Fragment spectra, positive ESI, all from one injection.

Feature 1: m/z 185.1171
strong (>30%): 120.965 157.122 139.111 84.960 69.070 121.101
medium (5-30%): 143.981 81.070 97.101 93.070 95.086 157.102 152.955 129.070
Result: The ion is C10H17O3+. RT = 3.6 min

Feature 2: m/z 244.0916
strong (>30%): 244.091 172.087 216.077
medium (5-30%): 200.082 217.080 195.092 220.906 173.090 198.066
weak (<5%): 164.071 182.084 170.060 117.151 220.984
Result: [M+H]+ of C12H10N4O2; best candidate, uncertain: lumichrome, Cc1cc2nc3[nH]c(=O)[nH]c(=O)c3nc2cc1C. The selected precursor is its M+1 isotope peak. RT = 3.2 min

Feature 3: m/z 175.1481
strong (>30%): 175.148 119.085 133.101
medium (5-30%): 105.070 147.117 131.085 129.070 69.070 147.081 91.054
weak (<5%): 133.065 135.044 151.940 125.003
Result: The ion is C13H19+. This scan alone may not settle the call. RT = 3.1 min.
Chance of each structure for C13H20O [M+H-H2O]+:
- 2,5,5-trimethyl-1,3,6,7-tetrahydronaphthalen-2-ol, CC1(O)CC=C2C(=CCCC2(C)C)C1, p=0.11
- CC1=CC2=CC(O)CC(C)(C)C2CC1 (in silico), p=0.03
- something else, p=0.86

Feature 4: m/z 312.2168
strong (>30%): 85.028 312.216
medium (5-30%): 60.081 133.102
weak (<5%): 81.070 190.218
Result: Peaks explained: 133.102 C10H13+, 85.028 C4H5O2+, 60.081 C3H10N+. Likely formula C17H29NO4 ([M+H]+, ion C17H30NO4+). RT = 2.8 min

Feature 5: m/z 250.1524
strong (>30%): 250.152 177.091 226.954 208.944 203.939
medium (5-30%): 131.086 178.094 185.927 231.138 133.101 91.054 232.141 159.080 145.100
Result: Unknown. RT = 3.1 min

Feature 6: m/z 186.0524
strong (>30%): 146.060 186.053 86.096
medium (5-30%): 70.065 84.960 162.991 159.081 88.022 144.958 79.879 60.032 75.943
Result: Ion formula probably C9H9NNaO2+. Another ion of the same compound would help confirm this. RT = 2.3 min

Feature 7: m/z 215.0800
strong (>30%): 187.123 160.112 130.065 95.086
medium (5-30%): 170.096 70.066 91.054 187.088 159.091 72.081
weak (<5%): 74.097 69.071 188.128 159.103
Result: By mass alone: 159.091 C10H11N2+, 130.065 C9H8N+, 95.086 C7H11+, 91.054 C7H7+, 70.066 C4H8N+. RT = 2.6 min

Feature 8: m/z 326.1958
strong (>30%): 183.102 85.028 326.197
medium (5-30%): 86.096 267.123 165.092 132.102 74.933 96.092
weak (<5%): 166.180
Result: Fragment formulas: 267.123 C14H19O5+, 183.102 C10H15O3+, 86.096 C5H12N+, 85.028 C4H5O2+. Likely formula C17H27NO5 ([M+H]+, ion C17H28NO5+). RT = 4.0 min

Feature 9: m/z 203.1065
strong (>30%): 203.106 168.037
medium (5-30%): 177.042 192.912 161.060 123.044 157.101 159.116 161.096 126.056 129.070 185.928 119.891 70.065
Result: Ion formula probably C13H15O2+. May be an in-source fragment. RT = 3.2 min

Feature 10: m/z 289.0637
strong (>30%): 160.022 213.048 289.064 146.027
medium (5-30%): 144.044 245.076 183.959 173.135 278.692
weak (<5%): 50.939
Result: Ion formula probably C14H13N2O3S+. RT = 4.0 min

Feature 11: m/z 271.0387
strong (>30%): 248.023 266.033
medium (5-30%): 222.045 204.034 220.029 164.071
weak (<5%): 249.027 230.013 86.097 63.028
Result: Reads as metal adduct ion. RT = 2.4 min

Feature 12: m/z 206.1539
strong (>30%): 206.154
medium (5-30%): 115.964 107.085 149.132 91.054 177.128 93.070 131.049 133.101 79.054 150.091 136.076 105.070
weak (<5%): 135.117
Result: The ion is C13H20NO+. RT = 3.3 min

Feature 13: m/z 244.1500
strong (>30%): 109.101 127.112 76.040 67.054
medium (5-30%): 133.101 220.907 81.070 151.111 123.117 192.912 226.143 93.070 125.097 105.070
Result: By mass alone: 125.097 C8H13O+, 123.117 C9H15+, 67.054 C5H7+. RT = 3.7 min

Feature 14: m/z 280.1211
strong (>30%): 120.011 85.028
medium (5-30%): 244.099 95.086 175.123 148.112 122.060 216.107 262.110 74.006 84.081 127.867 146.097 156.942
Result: Likely formula C11H21NO5S ([M+H]+, ion C11H22NO5S+). RT = 2.3 min.
Chance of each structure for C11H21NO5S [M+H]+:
- CCCCCC(O)C(SCC(N)C(=O)O)C(=O)O (in silico), p=0.15
- something else, p=0.85

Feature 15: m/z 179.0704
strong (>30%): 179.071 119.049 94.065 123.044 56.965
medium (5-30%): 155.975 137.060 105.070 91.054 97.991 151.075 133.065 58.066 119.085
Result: Likely formula C10H10O3 ([M+H]+, ion C10H11O3+). RT = 2.2 min.
Chance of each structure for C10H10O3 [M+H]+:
- 5,6-dihydroxy-2-methyl-2,3-dihydroinden-1-one, CC1Cc2cc(O)c(O)cc2C1=O, p=0.09
- Coniferyl aldehyde, COc1cc(C=CC=O)ccc1O, p=0.05
- something else, p=0.86

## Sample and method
Species: Mus musculus
MS platform: Q Exactive
Preparation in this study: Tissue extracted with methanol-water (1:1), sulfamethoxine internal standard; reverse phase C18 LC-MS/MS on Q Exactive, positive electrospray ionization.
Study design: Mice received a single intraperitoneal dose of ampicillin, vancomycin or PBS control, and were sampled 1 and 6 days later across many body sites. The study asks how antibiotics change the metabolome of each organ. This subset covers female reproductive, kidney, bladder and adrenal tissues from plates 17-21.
Extract: methanol-water (1:1)
Sex: female
Method: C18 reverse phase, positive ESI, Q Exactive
Study: ABX 3D Mouse Plates 17-21
